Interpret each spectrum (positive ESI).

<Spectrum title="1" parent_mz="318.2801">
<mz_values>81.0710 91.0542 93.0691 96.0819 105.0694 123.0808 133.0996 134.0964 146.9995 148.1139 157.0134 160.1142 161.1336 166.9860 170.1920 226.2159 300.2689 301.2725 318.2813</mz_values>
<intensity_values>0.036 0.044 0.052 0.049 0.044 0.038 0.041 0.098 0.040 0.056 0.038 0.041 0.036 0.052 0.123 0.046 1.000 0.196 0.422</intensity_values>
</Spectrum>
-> Losses from the precursor: H2O to 300.2689. Tentative formulas, best first: C21H36NO+ 0.92. Top candidate: [M+H]+ of C21H35NO. If C21H36NO+: fragments: 300.2689 C21H34N+, 134.0964 C9H12N+, 105.0694 C8H9+, 96.0819 C6H10N+, 93.0691 C7H9+, 91.0542 C7H7+. Retention time: 5.5 min.

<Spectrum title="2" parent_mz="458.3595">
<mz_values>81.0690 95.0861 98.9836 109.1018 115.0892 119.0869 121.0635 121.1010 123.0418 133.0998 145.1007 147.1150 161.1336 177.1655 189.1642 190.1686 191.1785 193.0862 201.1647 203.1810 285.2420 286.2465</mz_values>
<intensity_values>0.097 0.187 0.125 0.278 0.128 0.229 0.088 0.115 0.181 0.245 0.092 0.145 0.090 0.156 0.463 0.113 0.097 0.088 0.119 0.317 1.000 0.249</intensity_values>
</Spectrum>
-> By mass alone: 121.1010 C9H13+, 109.1018 C8H13+, 95.0861 C7H11+. Retention time: 5.9 min.

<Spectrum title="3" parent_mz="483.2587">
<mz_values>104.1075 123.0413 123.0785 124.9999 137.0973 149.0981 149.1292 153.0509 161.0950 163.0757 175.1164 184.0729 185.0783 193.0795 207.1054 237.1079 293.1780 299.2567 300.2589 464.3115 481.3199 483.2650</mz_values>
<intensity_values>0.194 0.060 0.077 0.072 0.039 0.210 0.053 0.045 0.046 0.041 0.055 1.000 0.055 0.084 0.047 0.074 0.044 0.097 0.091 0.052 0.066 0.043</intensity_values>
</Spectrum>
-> By mass alone: 149.1292 C6H17N2O2+, 104.1075 C5H14NO+. Commonly read as 104.1075 (choline), though other structures fit. Retention time: 6.2 min.

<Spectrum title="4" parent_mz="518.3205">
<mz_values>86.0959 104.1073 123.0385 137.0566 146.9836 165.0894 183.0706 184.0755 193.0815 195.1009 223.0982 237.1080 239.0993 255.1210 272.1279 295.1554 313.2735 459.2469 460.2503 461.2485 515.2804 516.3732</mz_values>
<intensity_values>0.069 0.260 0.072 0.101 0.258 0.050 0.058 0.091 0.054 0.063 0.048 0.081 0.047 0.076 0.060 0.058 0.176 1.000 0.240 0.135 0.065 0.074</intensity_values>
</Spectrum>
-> Composition C24H50NNaO7P+; not identified further. Retention time: 6.5 min.

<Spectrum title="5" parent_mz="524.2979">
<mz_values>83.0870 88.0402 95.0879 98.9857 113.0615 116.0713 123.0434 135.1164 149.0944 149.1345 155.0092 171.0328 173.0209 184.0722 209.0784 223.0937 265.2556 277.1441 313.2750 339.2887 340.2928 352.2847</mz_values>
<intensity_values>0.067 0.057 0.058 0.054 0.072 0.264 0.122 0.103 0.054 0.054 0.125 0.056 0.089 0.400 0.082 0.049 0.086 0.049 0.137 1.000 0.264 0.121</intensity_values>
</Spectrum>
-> Tentative composition C24H47NO9P+. Retention time: 6.5 min.

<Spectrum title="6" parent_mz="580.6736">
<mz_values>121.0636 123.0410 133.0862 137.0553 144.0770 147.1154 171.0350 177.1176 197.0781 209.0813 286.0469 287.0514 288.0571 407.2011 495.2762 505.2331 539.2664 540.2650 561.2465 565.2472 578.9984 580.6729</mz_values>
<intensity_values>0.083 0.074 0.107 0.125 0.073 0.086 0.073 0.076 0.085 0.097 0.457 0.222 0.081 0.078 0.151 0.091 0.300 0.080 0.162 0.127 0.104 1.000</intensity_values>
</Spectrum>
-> By mass alone: 144.0770 C5H10N3O2+, 133.0862 C6H13O3+. Commonly read as 133.0862 (polyethylene glycol unit), though other structures fit. Retention time: 6.8 min.

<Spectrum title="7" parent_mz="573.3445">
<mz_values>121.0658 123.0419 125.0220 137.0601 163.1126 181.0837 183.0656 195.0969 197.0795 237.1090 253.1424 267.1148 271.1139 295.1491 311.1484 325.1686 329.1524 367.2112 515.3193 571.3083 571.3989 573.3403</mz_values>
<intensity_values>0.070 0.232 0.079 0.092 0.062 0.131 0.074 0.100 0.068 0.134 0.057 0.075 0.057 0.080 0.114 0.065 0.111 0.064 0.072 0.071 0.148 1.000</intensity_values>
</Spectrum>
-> By mass alone: 163.1126 C11H15O+. Retention time: 6.9 min.

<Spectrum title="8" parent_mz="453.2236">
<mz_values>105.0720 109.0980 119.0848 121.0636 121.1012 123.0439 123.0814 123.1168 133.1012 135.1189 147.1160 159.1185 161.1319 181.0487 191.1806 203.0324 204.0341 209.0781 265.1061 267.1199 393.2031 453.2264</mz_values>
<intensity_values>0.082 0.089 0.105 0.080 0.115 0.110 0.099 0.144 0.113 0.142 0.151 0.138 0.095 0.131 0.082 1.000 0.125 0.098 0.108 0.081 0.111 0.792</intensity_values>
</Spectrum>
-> Losses from the precursor: C2H4O2 to 393.2031. By mass alone: 133.1012 C10H13+, 123.1168 C9H15+, 121.1012 C9H13+. Retention time: 7.1 min.

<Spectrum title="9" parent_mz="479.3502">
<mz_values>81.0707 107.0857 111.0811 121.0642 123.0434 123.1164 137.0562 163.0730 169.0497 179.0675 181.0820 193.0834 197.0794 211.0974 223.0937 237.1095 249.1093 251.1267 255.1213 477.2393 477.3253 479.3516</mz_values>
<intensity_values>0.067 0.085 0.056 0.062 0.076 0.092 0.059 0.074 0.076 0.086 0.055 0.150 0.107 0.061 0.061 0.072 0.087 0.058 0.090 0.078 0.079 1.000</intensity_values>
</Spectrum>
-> Tentative composition C30H48NaO3+. Retention time: 8.8 min.

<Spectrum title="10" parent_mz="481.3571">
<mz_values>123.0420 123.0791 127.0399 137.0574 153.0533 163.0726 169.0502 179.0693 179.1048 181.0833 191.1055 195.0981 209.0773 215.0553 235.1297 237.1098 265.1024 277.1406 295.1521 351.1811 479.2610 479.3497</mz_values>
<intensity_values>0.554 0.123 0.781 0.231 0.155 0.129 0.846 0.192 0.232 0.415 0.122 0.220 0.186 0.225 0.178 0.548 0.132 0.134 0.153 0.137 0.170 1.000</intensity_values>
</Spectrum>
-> By mass alone: 169.0502 C8H9O4+. Retention time: 8.8 min.

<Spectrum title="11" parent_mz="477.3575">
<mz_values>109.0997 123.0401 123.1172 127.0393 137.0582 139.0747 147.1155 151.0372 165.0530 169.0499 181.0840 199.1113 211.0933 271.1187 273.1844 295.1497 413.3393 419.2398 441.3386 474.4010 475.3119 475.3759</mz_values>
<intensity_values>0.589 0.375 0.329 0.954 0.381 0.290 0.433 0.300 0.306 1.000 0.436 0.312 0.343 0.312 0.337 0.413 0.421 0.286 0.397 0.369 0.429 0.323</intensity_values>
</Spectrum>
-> Tentative composition C29H49O5+. Retention time: 8.8 min.

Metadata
Organism: Ceratotherium simum simum
MS platform: maXis
Preparation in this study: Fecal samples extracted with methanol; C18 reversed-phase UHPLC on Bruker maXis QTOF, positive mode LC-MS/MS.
Sample metadata: material: feces; method: C18 UHPLC, Bruker maXis QTOF, positive mode; extract: methanol
Title: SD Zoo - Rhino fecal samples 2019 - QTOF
